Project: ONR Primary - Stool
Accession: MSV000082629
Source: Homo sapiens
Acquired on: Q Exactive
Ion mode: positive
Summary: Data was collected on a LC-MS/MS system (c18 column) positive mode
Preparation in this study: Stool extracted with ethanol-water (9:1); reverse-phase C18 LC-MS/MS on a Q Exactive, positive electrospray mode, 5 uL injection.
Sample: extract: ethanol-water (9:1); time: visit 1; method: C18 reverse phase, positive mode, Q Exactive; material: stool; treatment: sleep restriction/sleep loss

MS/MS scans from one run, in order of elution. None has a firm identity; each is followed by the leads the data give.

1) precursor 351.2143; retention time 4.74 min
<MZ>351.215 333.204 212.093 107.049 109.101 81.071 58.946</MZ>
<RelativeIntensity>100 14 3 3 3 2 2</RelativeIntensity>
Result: Mass differences fit H2O to 333.204. By mass alone: 109.101 C8H13+. Tentative formulas, best first: C18H32NaO5+ 0.33.

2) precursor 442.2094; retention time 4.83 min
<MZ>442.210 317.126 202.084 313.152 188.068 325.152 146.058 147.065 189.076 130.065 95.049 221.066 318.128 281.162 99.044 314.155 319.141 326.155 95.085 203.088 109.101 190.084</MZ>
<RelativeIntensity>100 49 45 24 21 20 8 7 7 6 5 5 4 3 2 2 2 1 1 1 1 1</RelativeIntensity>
<ann>"precursor" "C18H18N2NaO2+" "C10H13NNaO2+" "C16H22N2NaO3+" "C9H11NNaO2+" "C17H22N2NaO3+" "C7H9NNaO+" "" "C9H12NNaO2+•" "C9H8N+" "C6H7O+" "" "" "C16H22N2NaO+" "C5H7O2+" "" "C18H20N2NaO2+" "" "" "" "" ""</ann>
Result: Ion C25H29N3NaO3+, likely [M+Na]+ of C25H29N3O3; structure open.

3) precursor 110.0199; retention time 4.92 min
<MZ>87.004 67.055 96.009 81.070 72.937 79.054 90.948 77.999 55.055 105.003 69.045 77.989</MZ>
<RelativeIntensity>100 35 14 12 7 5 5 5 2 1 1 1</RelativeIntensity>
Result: Reads as magnesium adduct ion (MgC2H4N3O+). This scan alone may not settle the call.

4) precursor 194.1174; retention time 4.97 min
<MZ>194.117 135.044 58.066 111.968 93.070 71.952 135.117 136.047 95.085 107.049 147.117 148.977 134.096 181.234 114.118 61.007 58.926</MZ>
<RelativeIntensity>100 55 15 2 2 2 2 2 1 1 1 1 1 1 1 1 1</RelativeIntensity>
<ann>"precursor" "C8H7O2+ (loss of C3H9N)" "C3H8N+" "" "" "" "" "" "" "" "" "" "" "" "" "" ""</ann>
Result: Ion C11H16NO2+, likely [M]+ of C11H16NO2; structure open.
Ranked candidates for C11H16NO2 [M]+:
- (4-carboxyphenyl)methyl-trimethylazanium, C[N+](C)(C)Cc1ccc(C(=O)O)cc1: 0.53
- (3-carboxyphenyl)methyl-trimethylazanium, C[N+](C)(C)Cc1cccc(C(=O)O)c1: 0.06
- not listed: 0.41

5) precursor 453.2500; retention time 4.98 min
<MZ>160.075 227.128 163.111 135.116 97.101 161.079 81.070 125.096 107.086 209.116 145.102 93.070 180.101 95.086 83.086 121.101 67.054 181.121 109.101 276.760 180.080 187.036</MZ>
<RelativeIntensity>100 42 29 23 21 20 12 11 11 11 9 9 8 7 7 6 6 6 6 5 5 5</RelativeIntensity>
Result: By mass alone: 163.111 C11H15O+, 145.102 C11H13+, 135.116 C10H15+, 125.096 C8H13O+, 121.101 C9H13+, 109.101 C8H13+, 107.086 C8H11+, 97.101 C7H13+, 95.086 C7H11+, 93.070 C7H9+, 83.086 C6H11+, 81.070 C6H9+, 67.054 C5H7+.

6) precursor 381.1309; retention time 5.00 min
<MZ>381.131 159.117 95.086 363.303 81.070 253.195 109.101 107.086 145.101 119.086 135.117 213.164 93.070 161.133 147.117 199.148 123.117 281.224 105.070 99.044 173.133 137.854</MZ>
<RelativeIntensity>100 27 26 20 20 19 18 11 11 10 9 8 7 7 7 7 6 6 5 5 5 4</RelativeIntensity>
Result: By mass alone: 173.133 C13H17+, 161.133 C12H17+, 159.117 C12H15+, 147.117 C11H15+, 145.101 C11H13+, 135.117 C10H15+, 123.117 C9H15+, 119.086 C9H11+, 109.101 C8H13+, 107.086 C8H11+, 105.070 C8H9+, 99.044 C5H7O2+, 95.086 C7H11+, 93.070 C7H9+, 81.070 C6H9+.

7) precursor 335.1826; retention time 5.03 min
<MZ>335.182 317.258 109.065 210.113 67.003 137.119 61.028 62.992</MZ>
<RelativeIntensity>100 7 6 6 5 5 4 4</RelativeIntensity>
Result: Tentative composition C17H28NaO5+. This ion alone may not settle the call.

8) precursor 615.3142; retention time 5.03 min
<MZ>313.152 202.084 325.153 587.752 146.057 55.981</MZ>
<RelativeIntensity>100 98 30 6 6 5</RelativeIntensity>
<ann>"C16H22N2NaO3+" "C10H13NNaO2+" "C17H22N2NaO3+" "" "C7H9NNaO+" ""</ann>
Result: [M+Na]+ of C33H44N4O6, probably Urobilinogen, CCC1=C(C)C(Cc2[nH]c(Cc3[nH]c(CC4NC(=O)C(C)=C4CC)c(C)c3CCC(=O)O)c(CCC(=O)O)c2C)NC1=O. Likely class: Tetrapyrroles and derivatives.
Ranked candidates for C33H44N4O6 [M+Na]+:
- Urobilinogen, CCC1=C(C)C(Cc2[nH]c(Cc3[nH]c(CC4NC(=O)C(C)=C4CC)c(C)c3CCC(=O)O)c(CCC(=O)O)c2C)NC1=O: 0.73
- CCC1=C(C)C(Cc2[nH]c(Cc3[nH]c(CC4NC(=O)C(CC)=C4C)c(C)c3CCC(=O)O)c(CCC(=O)O)c2C)NC1=O: 0.08
- not listed: 0.19

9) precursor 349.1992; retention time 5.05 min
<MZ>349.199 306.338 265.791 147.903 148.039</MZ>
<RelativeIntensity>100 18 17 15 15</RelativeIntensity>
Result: Tentative composition C20H29O5+. This scan alone may not settle the call.

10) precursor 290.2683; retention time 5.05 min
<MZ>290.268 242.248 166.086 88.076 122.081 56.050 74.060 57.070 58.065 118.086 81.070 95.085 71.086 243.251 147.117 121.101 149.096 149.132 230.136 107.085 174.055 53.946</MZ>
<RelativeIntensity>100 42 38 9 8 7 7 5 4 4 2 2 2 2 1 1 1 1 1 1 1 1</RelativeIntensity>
<ann>"precursor" "C15H32NO+ (loss of CH4O2)" "" "C4H10NO+" "C4H12NO3+" "C3H6N+" "C3H8NO+" "C4H9+" "C3H8N+" "C5H12NO2+" "C6H9+" "C7H11+" "C5H11+" "" "" "" "" "" "" "" "" ""</ann>
Result: Ion C16H36NO3+, likely [M+H]+ of C16H35NO3; structure open.
Ranked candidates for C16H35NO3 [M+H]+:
- N,N-bis(2-hydroxyethyl)dodecan-1-amine oxide, CCCCCCCCCCCC[N+]([O-])(CCO)CCO: 0.49
- not listed: 0.51

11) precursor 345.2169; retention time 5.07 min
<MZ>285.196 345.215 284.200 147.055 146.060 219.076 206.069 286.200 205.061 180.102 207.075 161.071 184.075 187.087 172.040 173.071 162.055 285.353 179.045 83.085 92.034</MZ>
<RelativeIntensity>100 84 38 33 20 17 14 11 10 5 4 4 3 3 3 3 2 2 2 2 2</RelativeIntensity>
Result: Mass differences fit C2H4O2 to 285.196. Tentative formulas, best first: C20H29N2O3+ 0.70. If right, neutral C20H28N2O3, [M+H]+. If C20H29N2O3+: fragments: 285.196 C18H25N2O+, 284.200 C19H26NO+, 219.076 C11H11N2O3+, 205.061 C10H9N2O3+, 180.102 C10H14NO2+, 147.055 C8H7N2O+, 146.060 C9H8NO+.

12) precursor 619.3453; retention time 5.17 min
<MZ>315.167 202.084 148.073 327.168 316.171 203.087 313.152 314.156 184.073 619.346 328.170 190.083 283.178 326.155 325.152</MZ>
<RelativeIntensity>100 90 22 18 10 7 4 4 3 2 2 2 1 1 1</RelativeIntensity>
<ann>"" "C10H13NNaO2+" "C7H11NNaO+" "C17H24N2NaO3+" "" "" "" "" "" "precursor" "" "" "" "" ""</ann>
Result: [M+Na]+ of C33H48N4O6, probably Stercobilinogen, CCC1C(=O)NC(Cc2[nH]c(Cc3[nH]c(CC4NC(=O)C(C)C4CC)c(C)c3CCC(=O)O)c(CCC(=O)O)c2C)C1C.
Ranked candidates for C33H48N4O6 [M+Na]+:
- Stercobilinogen, CCC1C(=O)NC(Cc2[nH]c(Cc3[nH]c(CC4NC(=O)C(C)C4CC)c(C)c3CCC(=O)O)c(CCC(=O)O)c2C)C1C: 0.77
- not listed: 0.23

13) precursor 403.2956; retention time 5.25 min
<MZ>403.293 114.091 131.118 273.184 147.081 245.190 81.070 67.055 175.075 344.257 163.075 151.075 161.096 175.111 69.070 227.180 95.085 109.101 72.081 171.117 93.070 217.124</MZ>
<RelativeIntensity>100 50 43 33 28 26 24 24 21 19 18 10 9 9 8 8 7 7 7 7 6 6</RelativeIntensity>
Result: Tentative formulas, best first: C24H39N2O3+ 0.57. If right, neutral C24H38N2O3, [M+H]+. If C24H39N2O3+: main product ions: 344.257 C22H34NO2+, 273.184 C18H25O2+, 245.190 C17H25O+, 175.111 C12H15O+, 175.075 C11H11O2+, 171.117 C13H15+, 163.075 C10H11O2+, 161.096 C11H13O+, 151.075 C9H11O2+, 147.081 C10H11O+, 131.118 C6H15N2O+, 114.091 C6H12NO+, 109.101 C8H13+, 95.085 C7H11+, 93.070 C7H9+, 81.070 C6H9+, 72.081 C4H10N+, 69.070 C5H9+, 67.055 C5H7+.

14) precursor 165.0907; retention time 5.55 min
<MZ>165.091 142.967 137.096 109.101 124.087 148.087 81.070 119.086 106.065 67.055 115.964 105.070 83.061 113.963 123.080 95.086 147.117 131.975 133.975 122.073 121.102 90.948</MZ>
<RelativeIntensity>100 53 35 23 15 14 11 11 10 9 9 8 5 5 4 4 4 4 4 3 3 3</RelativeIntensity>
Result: The ion is C10H13O2+.

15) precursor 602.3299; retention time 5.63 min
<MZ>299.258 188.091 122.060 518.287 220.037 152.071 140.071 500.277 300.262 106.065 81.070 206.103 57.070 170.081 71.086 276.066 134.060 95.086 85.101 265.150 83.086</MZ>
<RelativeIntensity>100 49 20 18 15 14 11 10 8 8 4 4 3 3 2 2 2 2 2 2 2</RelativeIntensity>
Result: By mass alone: 152.071 C8H10NO2+, 140.071 C7H10NO2+, 122.060 C7H8NO+, 106.065 C7H8N+. Tentative formulas, best first: C33H48NO9+ 0.12; C31H49NNaO9+ 0.10.
